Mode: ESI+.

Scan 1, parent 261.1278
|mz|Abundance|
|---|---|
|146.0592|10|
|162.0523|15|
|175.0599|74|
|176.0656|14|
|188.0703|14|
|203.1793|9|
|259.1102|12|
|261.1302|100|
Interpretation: Ion formula probably C19H17O+. A better scan would help confirm this. Elutes at 599 s.

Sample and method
Source: Homo sapiens
MS platform: maXis
Study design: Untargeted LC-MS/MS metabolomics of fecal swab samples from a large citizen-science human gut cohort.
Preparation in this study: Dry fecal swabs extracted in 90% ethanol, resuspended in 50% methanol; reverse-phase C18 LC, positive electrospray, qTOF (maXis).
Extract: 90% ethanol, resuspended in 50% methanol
Material: feces
Study: AmericanGut3K dataset
Tags: Fecal
MassIVE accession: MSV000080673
